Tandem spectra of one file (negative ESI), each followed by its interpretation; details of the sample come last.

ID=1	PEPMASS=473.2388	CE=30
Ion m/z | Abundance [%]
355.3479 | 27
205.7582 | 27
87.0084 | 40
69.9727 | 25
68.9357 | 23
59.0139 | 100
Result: Tentative composition C23H37O10-. Another ion of the same compound would help confirm this. (p = 0.74) The spectrum may be mixed. Elutes at 10.2 min.
Fragment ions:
  59.0139 C2H3O2-
  87.0084 C3H3O3-

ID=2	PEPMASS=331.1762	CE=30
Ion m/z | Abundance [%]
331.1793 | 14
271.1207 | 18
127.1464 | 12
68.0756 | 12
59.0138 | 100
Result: Ion formula C16H27O7-; adduct and structure open. A better scan would help confirm this. (p = 0.96) The spectrum may be mixed. Elutes at 10.2 min.
Fragment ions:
  59.0138 C2H3O2-
  331.1793 precursor

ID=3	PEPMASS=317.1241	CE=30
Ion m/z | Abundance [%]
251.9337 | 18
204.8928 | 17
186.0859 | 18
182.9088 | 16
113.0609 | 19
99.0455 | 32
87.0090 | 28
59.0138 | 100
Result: Tentative composition C14H21O8-. (p = 0.57) The spectrum may be mixed. Elutes at 10.2 min.
Fragment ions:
  59.0138 C2H3O2-
  87.0090 C3H3O3-
  99.0455 C5H7O2-
  113.0609 C6H9O2-

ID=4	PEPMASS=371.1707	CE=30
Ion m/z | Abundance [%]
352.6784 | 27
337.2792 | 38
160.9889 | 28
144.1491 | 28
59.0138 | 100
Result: Tentative composition C18H27O8-. Some main peaks are unassigned, so the spectrum may be mixed. The spectrum may be mixed. Elutes at 10.2 min.

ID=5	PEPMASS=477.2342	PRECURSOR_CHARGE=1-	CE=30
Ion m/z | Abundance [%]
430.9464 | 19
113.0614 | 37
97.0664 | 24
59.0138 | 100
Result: Tentative composition C22H37O11-. A better scan would help confirm this. (p = 0.86) The spectrum may be mixed. Elutes at 10.3 min.
Fragment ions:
  59.0138 C2H3O2-
  97.0664 C6H9O-
  113.0614 C6H9O2-

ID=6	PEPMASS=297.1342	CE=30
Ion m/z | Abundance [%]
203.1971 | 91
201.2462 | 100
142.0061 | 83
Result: Tentative composition C15H21O6-. A better scan would help confirm this. The spectrum may be mixed. Elutes at 10.2 min.

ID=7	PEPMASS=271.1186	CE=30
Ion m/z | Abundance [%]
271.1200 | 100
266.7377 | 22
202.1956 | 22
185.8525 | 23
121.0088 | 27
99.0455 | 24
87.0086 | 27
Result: Ion formula C13H19O6-; adduct and structure open. A better scan would help confirm this. The spectrum may be mixed. Elutes at 10.3 min.

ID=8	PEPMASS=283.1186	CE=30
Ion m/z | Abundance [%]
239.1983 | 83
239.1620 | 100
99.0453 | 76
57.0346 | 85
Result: Tentative composition C14H19O6-. A better scan would help confirm this. The spectrum may be mixed. Elutes at 10.3 min.

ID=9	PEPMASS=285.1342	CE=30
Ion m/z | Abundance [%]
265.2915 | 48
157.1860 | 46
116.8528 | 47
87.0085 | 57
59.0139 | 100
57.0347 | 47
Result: Tentative composition C14H21O6-. (p = 0.70) The spectrum may be mixed. Elutes at 10.2 min.
Fragment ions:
  57.0347 C3H5O-
  59.0139 C2H3O2-
  87.0085 C3H3O3-

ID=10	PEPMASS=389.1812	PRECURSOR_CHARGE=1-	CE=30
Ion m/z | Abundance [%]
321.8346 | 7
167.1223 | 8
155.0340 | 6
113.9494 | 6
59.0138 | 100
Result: Tentative composition C18H29O9-. (p = 0.74) The spectrum may be mixed. Elutes at 10.2 min.
Fragment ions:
  59.0138 C2H3O2-
  155.0340 C7H7O4-

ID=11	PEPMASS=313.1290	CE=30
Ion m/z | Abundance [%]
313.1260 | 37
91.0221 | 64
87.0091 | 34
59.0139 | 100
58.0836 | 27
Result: Tentative composition C15H21O7-. A better scan would help confirm this. (p = 0.85) The spectrum may be mixed. Elutes at 10.2 min.
Fragment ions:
  59.0139 C2H3O2-
  87.0091 C3H3O3-
  313.1260 precursor

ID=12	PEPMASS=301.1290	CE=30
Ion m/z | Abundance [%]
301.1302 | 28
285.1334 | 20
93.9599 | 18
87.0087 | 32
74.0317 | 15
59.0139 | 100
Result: Ion formula C14H21O7-; adduct and structure open. A better scan would help confirm this. (p = 0.97) The spectrum may be mixed. Elutes at 10.2 min.
Fragment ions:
  59.0139 C2H3O2-
  87.0087 C3H3O3-
  301.1302 precursor

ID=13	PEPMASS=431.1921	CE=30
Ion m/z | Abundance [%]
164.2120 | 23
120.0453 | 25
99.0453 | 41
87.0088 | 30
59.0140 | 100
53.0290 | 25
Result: Ion formula C20H31O10-; adduct and structure open. A better scan would help confirm this. (p = 0.93) The spectrum may be mixed. Elutes at 10.2 min.
Fragment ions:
  59.0140 C2H3O2-
  87.0088 C3H3O3-
  99.0453 C5H7O2-

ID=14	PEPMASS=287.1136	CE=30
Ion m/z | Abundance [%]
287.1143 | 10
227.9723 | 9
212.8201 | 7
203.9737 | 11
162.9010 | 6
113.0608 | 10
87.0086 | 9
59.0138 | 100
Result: Tentative composition C13H19O7-. (p = 0.56) The spectrum may be mixed. Elutes at 10.2 min.
Fragment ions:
  59.0138 C2H3O2-
  87.0086 C3H3O3-
  113.0608 C6H9O2-
  287.1143 precursor

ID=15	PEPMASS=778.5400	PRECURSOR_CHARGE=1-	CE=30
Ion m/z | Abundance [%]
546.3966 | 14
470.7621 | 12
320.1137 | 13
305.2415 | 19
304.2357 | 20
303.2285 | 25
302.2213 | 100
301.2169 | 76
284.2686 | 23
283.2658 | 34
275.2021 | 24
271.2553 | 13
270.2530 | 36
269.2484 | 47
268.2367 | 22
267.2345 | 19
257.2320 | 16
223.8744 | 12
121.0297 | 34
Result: Ion formula C44H77NO8P-; adduct and structure open. A better scan would help confirm this. Elutes at 10.2 min.

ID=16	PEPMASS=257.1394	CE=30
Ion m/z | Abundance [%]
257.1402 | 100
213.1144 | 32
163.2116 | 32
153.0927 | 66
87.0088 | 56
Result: Tentative composition C13H21O5-. (p = 0.66) The spectrum may be mixed. Elutes at 10.3 min.
Fragment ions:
  87.0088 C3H3O3-
  153.0927 C9H13O2-
  257.1402 precursor

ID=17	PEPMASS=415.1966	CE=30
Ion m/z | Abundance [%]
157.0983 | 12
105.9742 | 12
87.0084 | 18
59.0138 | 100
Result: Tentative composition C20H31O9-. (p = 0.64) The spectrum may be mixed. Elutes at 10.2 min.
Fragment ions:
  59.0138 C2H3O2-
  87.0084 C3H3O3-

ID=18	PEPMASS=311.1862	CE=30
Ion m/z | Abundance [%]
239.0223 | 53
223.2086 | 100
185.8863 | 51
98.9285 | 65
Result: Ion formula C17H27O5-; adduct and structure open. A better scan would help confirm this. The spectrum may be mixed. Elutes at 10.2 min.

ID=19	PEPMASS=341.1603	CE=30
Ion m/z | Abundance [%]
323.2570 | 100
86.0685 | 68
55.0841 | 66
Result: Tentative composition C17H25O7-. A better scan would help confirm this. The spectrum may be mixed. Elutes at 10.2 min.

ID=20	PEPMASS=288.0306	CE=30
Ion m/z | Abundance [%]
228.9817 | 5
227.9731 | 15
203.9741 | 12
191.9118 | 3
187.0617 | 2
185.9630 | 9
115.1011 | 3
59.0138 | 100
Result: Candidate ion formulas, none certain: C11H12Cl2N3O2-, score 0.66. The first would be C11H13Cl2N3O2 as [M-H]-. Under C11H12Cl2N3O2-: main product ions: 227.9731 C8H4Cl2N3O-, 203.9741 C6H4Cl2N3O-, 185.9630 C6H2Cl2N3-, 59.0138 C2H3O2-. The spectrum may be mixed. Elutes at 10.3 min.

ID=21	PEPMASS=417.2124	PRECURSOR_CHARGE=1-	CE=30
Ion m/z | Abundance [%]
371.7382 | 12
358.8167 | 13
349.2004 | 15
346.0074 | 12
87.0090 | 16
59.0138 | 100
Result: Ion formula C20H33O9-; adduct and structure open. A better scan would help confirm this. (p = 0.95). Elutes at 10.2 min.
Fragment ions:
  59.0138 C2H3O2-
  87.0090 C3H3O3-

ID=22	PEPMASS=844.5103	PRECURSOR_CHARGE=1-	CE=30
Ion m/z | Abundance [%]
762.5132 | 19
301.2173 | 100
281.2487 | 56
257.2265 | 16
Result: A weak lead: PE 40:6;O2, C45H78NO10P, [M+Na-2H]-. Another ion of the same compound would help confirm this. (p = 0.64). Elutes at 10.3 min.
Fragment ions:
  257.2265 C19H29-
  281.2487 C18H33O2-
  301.2173 C20H29O2-

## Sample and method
Organism or sample type: Caenorhabditis elegans
Acquired on: Thermo Orbitrap ID-X Tribrid
This injection: medium: NGM plates with OP50, 51 mM NaCl; time: day 1 adult; material: whole worms (day 1 adults); genotype: wild type; method: negative mode lipidomics, C18; chromatography: Reversed phase; Thermo Accucore Vanquish C18+ UHPLC (100 x 2.1mm, 1.5um)
Project: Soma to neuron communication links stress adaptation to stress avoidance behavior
